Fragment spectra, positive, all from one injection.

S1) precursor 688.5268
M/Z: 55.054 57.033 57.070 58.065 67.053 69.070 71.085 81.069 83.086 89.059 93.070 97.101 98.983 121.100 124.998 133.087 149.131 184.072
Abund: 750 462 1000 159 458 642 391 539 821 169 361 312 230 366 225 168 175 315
annotation: [C4H7+] [C3H5O+] [C4H9+] [C3H8N+] [C5H7+] [C5H9+] [C5H11+] [C6H9+] [C6H11+] - [C7H9+] [C7H13+] [H4O4P+] - - - - [C5H15NO4P+]
ID: Ion C38H75NO7P+, likely [M+H]+ of C38H74NO7P; structure open. (p = 0.84). Observed at 5.7 min.

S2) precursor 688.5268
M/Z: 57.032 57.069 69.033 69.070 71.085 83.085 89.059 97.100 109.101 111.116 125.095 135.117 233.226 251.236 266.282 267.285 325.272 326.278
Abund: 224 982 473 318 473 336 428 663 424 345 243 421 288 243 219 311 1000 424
annotation: - [C4H9+] [C4H5O+] [C5H9+] [C5H11+] [C6H11+] - [C7H13+] [C8H13+] - [C8H13O+] [C10H15+] [C17H29+] [C17H31O+] - - - -
ID: Composition C38H75NO7P+; not identified further. (p = 0.98). Observed at 5.7 min.

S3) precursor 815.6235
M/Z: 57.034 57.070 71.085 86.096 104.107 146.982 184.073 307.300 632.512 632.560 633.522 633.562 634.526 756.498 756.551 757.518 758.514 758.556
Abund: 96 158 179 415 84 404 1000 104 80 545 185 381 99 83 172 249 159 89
annotation: [C3H5O+] [C4H9+] [C5H11+] [C5H12N+] [C5H14NO+] [C2H5NaO4P+] - [C21H39O+] - - - - - - [C40H80NNaO8P+] - - -
ID: Best ion formula, uncertain: C43H89N2NaO8P+. This ion alone may not settle the call. (p = 0.86). Observed at 5.7 min.

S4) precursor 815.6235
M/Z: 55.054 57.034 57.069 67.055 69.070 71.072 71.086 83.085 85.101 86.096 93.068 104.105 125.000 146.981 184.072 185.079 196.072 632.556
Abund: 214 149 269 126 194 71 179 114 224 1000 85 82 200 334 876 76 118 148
annotation: [C4H7+] [C3H5O+] [C4H9+] [C5H7+] [C5H9+] - [C5H11+] [C6H11+] [C6H13+] [C5H12N+] - - - - - [C7H14NaO4+] - -
ID: Best ion formula, uncertain: C43H89N2NaO8P+. This ion alone may not settle the call. (p = 0.86). Observed at 5.7 min.

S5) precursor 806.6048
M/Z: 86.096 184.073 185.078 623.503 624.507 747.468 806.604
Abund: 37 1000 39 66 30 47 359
annotation: - [C5H15NO4P+] - - - - [C47H85NO7P+ precursor]
ID: Best ion formula, uncertain: C47H85NO7P+. Likely class: Glycerophospholipids. (p = 0.84). Observed at 5.7 min.

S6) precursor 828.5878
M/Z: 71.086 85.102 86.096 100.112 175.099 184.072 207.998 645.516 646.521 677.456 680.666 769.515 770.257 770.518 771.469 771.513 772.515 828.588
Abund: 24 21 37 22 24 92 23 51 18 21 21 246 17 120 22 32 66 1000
annotation: [C5H11+] - [C5H12N+] [C6H14N+] - [C9H12O4+•] [C3H8NNaO6P+] - - [C39H66O7P+] - [C44H75NaO7P+] - - - [C43H75NNaO7P+•] - [C47H84NNaO7P+ precursor]
ID: Ion C47H84NNaO7P+, likely [M+Na]+ of C47H84NO7P; structure open. (p = 0.84). Observed at 5.7 min.

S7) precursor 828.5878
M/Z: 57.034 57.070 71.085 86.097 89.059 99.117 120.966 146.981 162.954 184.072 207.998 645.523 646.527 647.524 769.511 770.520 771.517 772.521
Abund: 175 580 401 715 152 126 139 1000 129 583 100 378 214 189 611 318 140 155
annotation: [C3H5O+] [C4H9+] [C5H11+] [C5H12N+] - [C7H15+] - [C2H5NaO4P+] - - [C3H8NNaO6P+] - [C38H74NNaO3P+] - [C44H75NaO7P+] [C44H76NaO7P+•] - [C43H76NNaO7P+]
ID: Best ion formula, uncertain: C47H84NNaO7P+. Observed at 5.7 min.

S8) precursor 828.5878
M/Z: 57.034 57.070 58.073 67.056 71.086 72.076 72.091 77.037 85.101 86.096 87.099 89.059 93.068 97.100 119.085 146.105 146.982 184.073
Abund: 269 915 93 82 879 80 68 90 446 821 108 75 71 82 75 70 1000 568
annotation: [C3H5O+] [C4H9+] - - [C5H11+] - - - [C6H13+] [C5H12N+] - - - - [C9H11+] - [C2H5NaO4P+] -
ID: Best ion formula, uncertain: C47H84NNaO7P+. Observed at 5.7 min.

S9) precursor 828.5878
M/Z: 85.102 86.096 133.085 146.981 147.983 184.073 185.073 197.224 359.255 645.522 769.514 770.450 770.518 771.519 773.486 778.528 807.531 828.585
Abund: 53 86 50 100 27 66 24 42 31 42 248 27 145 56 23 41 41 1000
annotation: [C6H13+] [C5H12N+] - [C2H5NaO4P+] - - - - [C21H36NaO3+] - [C44H75NaO7P+] - [C44H76NaO7P+•] - - - - [C47H84NNaO7P+ precursor]
ID: Ion C47H84NNaO7P+, likely [M+Na]+ of C47H84NO7P; structure open. Likely class: Glycerophospholipids. (p = 0.83). Observed at 5.8 min.

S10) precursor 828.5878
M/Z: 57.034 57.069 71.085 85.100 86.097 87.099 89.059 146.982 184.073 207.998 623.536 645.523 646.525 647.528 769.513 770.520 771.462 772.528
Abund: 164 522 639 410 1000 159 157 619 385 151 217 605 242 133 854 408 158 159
annotation: [C3H5O+] [C4H9+] [C5H11+] [C6H13+] [C5H12N+] - - [C2H5NaO4P+] - [C3H8NNaO6P+] - - - - [C44H75NaO7P+] [C44H76NaO7P+•] - [C43H76NNaO7P+]
ID: Best ion formula, uncertain: C47H84NNaO7P+. Observed at 5.8 min.

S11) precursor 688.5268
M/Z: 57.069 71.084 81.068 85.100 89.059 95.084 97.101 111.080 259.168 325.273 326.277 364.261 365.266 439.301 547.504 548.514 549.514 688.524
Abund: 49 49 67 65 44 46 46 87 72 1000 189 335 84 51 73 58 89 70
annotation: [C4H9+] - - - - - [C7H13+] [C7H11O+] - [C20H37O3+] - [C18H39NO4P+] - - - [C32H71NO3P+] - [C38H75NO7P+ precursor]
ID: Best ion formula, uncertain: C38H75NO7P+. Observed at 5.8 min.

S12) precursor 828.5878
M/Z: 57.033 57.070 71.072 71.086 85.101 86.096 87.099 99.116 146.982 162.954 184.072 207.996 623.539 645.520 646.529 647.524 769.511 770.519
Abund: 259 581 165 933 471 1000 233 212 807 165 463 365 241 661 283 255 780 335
annotation: [C3H5O+] [C4H9+] - [C5H11+] [C6H13+] [C5H12N+] - [C7H15+] [C2H5NaO4P+] - - - - - - - [C44H75NaO7P+] [C44H76NaO7P+•]
ID: Best ion formula, uncertain: C47H84NNaO7P+. Observed at 5.8 min.

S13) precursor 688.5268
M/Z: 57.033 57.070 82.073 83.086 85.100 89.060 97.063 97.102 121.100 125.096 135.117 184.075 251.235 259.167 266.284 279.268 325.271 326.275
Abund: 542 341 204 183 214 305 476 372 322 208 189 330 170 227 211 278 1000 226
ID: Composition C38H75NO7P+; not identified further. Observed at 5.8 min.

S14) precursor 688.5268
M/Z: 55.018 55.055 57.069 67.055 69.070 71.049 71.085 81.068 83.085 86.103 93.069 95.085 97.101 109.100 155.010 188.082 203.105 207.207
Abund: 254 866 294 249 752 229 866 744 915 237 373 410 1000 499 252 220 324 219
annotation: [C3H3O+] [C4H7+] [C4H9+] [C5H7+] [C5H9+] [C4H7O+] [C5H11+] - [C6H11+] - [C7H9+] [C7H11+] [C7H13+] - [C3H8O5P+] - - -
ID: Best ion formula, uncertain: C38H75NO7P+. (p = 0.88). Observed at 5.8 min.

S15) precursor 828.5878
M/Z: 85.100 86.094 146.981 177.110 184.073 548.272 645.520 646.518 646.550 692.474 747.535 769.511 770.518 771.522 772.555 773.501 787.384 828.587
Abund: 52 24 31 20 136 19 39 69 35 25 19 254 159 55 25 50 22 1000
annotation: - - [C2H5NaO4P+] - - [C27H44NNaO7P+] - - - - [C44H76O7P+] [C44H75NaO7P+] [C44H76NaO7P+•] - - - - [C47H84NNaO7P+ precursor]
ID: Ion C47H84NNaO7P+, likely [M+Na]+ of C47H84NO7P; structure open. (p = 0.83). Observed at 5.8 min.

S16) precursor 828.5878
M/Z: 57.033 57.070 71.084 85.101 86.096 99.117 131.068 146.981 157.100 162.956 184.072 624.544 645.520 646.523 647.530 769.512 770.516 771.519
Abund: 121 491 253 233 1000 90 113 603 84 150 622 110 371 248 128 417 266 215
annotation: [C3H5O+] [C4H9+] - [C6H13+] [C5H12N+] [C7H15+] - [C2H5NaO4P+] - - - - - - - [C44H75NaO7P+] - [C43H75NNaO7P+•]
ID: Best ion formula, uncertain: C47H84NNaO7P+. Observed at 5.8 min.

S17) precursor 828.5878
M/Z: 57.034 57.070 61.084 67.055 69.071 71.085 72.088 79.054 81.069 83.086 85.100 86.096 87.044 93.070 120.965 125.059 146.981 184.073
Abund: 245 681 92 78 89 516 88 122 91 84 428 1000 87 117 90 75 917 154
annotation: [C3H5O+] [C4H9+] - [C5H7+] [C5H9+] [C5H11+] - [C6H7+] [C6H9+] [C6H11+] [C6H13+] [C5H12N+] [C4H7O2+] [C7H9+] - - [C2H5NaO4P+] -
ID: Best ion formula, uncertain: C47H84NNaO7P+. Observed at 5.8 min.

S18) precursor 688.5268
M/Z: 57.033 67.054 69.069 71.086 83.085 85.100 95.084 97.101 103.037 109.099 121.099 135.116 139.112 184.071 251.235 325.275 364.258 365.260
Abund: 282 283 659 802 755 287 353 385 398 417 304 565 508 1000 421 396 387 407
annotation: [C3H5O+] [C5H7+] [C5H9+] [C5H11+] [C6H11+] - - [C7H13+] - - - [C10H15+] [C9H15O+] - - [C20H37O3+] - -
ID: Composition C38H75NO7P+; not identified further. Likely class: Glycerophospholipids. (p = 0.98). Observed at 5.8 min.

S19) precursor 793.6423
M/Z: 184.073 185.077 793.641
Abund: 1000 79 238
annotation: [C5H15NO4P+] - [C43H90N2O8P+ precursor]
ID: Ion C43H90N2O8P+, likely [M+NH4]+ of C43H86NO8P; structure open. Likely class: Glycerophospholipids. A better scan would help confirm this. (p = 0.86). Observed at 5.8 min.

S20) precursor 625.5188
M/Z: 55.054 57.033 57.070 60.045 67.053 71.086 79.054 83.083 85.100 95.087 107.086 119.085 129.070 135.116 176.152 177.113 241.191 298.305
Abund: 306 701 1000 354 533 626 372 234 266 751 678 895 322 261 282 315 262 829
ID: Best ion formula, uncertain: C41H69O4+. Observed at 5.8 min.

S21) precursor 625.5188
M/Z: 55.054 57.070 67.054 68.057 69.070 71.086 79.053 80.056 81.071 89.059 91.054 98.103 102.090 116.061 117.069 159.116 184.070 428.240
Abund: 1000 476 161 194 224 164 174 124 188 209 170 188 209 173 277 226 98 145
annotation: [C4H7+] [C4H9+] [C5H7+] - [C5H9+] [C5H11+] [C6H7+] - - - [C7H7+] - - - - [C12H15+] - -
ID: Best ion formula, uncertain: C41H69O4+. (p = 0.57). Observed at 5.8 min.

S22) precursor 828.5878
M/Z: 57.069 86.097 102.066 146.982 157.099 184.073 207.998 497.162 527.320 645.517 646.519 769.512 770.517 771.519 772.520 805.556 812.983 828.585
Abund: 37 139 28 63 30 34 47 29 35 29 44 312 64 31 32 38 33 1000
annotation: [C4H9+] [C5H12N+] - [C2H5NaO4P+] - - [C3H8NNaO6P+] - - - - [C44H75NaO7P+] - - [C43H76NNaO7P+] - - [C47H84NNaO7P+ precursor]
ID: Best ion formula, uncertain: C47H84NNaO7P+. Observed at 5.9 min.

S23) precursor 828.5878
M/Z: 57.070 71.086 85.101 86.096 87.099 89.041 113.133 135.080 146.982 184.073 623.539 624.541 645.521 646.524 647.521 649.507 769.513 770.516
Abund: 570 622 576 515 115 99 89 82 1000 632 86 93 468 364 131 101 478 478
annotation: [C4H9+] [C5H11+] [C6H13+] [C5H12N+] - - [C8H17+] [C9H11O+] [C2H5NaO4P+] - - - - - - - [C44H75NaO7P+] -
ID: Best ion formula, uncertain: C47H84NNaO7P+. Observed at 5.9 min.

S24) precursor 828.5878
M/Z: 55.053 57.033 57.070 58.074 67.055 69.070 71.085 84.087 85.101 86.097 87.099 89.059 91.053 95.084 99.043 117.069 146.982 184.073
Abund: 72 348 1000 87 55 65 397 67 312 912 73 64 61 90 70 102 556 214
annotation: - [C3H5O+] [C4H9+] - [C5H7+] [C5H9+] [C5H11+] - [C6H13+] [C5H12N+] - - - - - [C9H9+] [C2H5NaO4P+] -
ID: Best ion formula, uncertain: C47H84NNaO7P+. Observed at 5.9 min.

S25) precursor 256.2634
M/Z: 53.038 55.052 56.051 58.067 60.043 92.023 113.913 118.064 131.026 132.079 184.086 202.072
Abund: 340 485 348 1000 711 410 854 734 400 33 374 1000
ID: Composition C16H34NO+; not identified further. A better scan would help confirm this. Much of the strong signal is not assigned to this ion. Observed at 5.9 min.

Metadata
Organism or sample type: Tunicata
Acquired on: 6545 Q-TOF LC/MS
Preparation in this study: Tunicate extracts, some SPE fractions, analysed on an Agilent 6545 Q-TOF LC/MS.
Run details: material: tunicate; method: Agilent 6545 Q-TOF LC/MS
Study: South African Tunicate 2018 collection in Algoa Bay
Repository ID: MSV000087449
